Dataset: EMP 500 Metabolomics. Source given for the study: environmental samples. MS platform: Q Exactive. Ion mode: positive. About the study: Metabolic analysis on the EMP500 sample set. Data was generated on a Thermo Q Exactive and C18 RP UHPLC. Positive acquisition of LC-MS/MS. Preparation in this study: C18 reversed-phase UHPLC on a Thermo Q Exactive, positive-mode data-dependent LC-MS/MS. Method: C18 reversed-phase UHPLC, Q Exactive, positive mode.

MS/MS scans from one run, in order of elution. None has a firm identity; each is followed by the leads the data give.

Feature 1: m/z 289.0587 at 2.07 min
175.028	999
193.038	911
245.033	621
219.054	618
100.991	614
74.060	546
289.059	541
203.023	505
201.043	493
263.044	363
Likely calcium adduct ion: CaC10H17O7+.

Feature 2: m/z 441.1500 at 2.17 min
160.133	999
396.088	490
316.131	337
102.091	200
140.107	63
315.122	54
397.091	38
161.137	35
Low-mass fragments fit 160.133 C8H18NO2+, 140.107 C8H14NO+, 102.091 C5H12NO+. No confident formula. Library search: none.

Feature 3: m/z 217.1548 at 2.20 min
217.154	999	C10H21N2O3+ precursor
155.070	834
173.081	786
85.040	583	C3H5N2O+
111.044	580	C6H7O2+
142.123	553	C8H16NO+ (C2H5NO2 lost)
87.055	412	C3H7N2O+
60.045	347	C2H6NO+
83.049	302	C5H7O+
129.055	298	C6H9O3+ (C4H12N2 lost)
Likely formula C10H20N2O3 ([M+H]+, ion C10H21N2O3+). A better scan would help confirm this.

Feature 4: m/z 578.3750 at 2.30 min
89.060	999	C4H9O2+
103.075	812	C5H11O2+ from *CCOCCOC
59.050	696	C3H7O+
133.086	606	C6H13O3+
147.102	240	C7H15O3+ from *CCOCCOCCOC
87.044	89	C4H7O2+
573.267	87
488.112	79
414.489	68
288.253	61	C16H34NO3+
Likely COCCOCCOCCOCCOCCOCCOCCOCCOCCOCCOCCOCCO (C25H52O13, [M+NH4]+).
Structure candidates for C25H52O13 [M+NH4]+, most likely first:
  COCCOCCOCCOCCOCCOCCOCCOCCOCCOCCOCCOCCO, p=72%
  other, p=28%

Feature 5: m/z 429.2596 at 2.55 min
58.066	999	C3H8N+
429.260	689	C21H37N2O7+ precursor
89.060	261	C4H9O2+
125.096	250	C8H13O+
123.117	184	C9H15+
258.170	183	C13H24NO4+
133.086	176	C6H13O3+
140.143	143	C9H18N+
382.258	105
87.044	93	C4H7O2+
Likely formula C21H36N2O7 ([M+H]+, ion C21H37N2O7+).

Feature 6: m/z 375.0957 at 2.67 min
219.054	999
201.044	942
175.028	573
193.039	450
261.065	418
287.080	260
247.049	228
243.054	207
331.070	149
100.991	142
Likely metal adduct ion.

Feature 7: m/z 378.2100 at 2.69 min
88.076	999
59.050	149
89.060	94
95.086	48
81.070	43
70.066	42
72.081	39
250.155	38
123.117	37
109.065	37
Low-mass fragments fit 89.060 C4H9O2+, 88.076 C4H10NO+, 59.050 C3H7O+. Ranked ion formulas (unconfirmed): C17H32NO8+ 0.17. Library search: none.

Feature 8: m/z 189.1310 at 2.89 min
189.131	999	C10H21OS+ precursor
77.006	277	C2H5OS+
83.086	271	C6H11+
69.070	155	C5H9+
97.101	140	C7H13+ (C3H8OS lost)
57.070	132	C4H9+
91.021	102	C3H7OS+ (C7H14 lost)
55.055	97	C4H7+
71.086	89	C5H11+
134.063	51
Likely formula C10H20OS ([M+H]+, ion C10H21OS+).

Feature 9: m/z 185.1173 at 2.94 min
84.960	999
97.101	894	C7H13+ (C3H4O3 lost)
55.055	543	C4H7+
125.096	456	C8H13O+ (C2H4O2 lost)
83.086	353	C6H11+
107.086	306	C8H11+ (C2H6O3 lost)
102.970	228
162.008	182
143.997	177
79.054	151	C6H7+
Ion formula C10H17O3+; adduct and structure open.
Structure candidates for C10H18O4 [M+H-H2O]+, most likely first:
  COC(=O)CCCCCCCC(=O)O, p=19%
  other, p=81%

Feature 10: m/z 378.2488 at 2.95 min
74.097	999
101.060	334	C5H9O2+
87.044	108	C4H7O2+
59.050	97	C3H7O+
102.063	39
119.071	35
69.034	35
187.097	32
Best ion formula, uncertain: C18H36NO7+. A better scan would help confirm this.

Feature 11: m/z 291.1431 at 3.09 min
69.034	999	C4H5O+
101.060	511	C5H9O2+
87.044	420	C4H7O2+
59.050	347	C3H7O+
119.070	347	C5H11O3+
155.070	84	C8H11O3+
273.184	61
57.034	39
173.081	35
[M+H]+ of C13H22O7; best candidate, uncertain: COC(=O)CC(C)OC(=O)CC(C)OC(=O)CC(C)O. Likely class: Carboxylic acids and derivatives.
Structure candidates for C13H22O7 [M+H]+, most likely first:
  COC(=O)CC(C)OC(=O)CC(C)OC(=O)CC(C)O, p=54%
  3-[3-(4-hydroxybutanoyloxy)pentanoyloxy]butanoic acid, CCC(CC(=O)OC(C)CC(=O)O)OC(=O)CCCO, p=4%
  other, p=42%

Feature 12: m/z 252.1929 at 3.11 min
252.194	999	C13H27NNaO2+ precursor
80.948	173
81.070	90	C6H9+
107.085	60	C8H11+
131.086	56
151.076	54
133.101	51	C10H13+
147.118	51	C11H15+
95.086	50	C7H11+
109.065	48	C7H9O+
Likely formula C13H27NO2 ([M+Na]+, ion C13H27NNaO2+). Likely class: Fatty Acyls. Another ion of the same compound would help confirm this.

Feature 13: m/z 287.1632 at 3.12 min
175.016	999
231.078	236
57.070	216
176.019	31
Ion formula C18H23O3+; adduct and structure open. A better scan would help confirm this. Some main peaks are unassigned, so the spectrum may be mixed.

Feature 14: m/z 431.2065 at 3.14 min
119.086	999	C9H11+
135.080	351	C9H11O+
117.070	182	C9H9+
107.086	182	C8H11+
120.089	48
133.065	46	C9H9O+
91.054	36
Best ion formula, uncertain: C24H31O7+.

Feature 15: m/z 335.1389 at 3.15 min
290.081	999	C18H12NO3+ (C2H7N lost)
291.085	113
81.070	61	C6H9+
95.086	56	C7H11+
133.101	46	C10H13+
131.085	45	C10H11+
55.055	43	C4H7+
317.176	42
67.054	41	C5H7+
317.209	38
Best ion formula, uncertain: C20H19N2O3+. A better scan would help confirm this.
Structure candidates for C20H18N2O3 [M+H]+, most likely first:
  CN(C)CCN1C(=O)c2cccc3cc4cc(O)ccc4c(c23)C1=O, p=7%
  CN(C)CCN1C(=O)c2cccc3cc4ccc(O)cc4c(c23)C1=O, p=4%
  CN(C)CCN1C(=O)c2cccc3cc4c(O)cccc4c(c23)C1=O, p=3%
  CN(C)CCN1C(=O)c2cccc3c2c(cc2c(O)cccc23)C1=O, p=3%
  other, p=83%
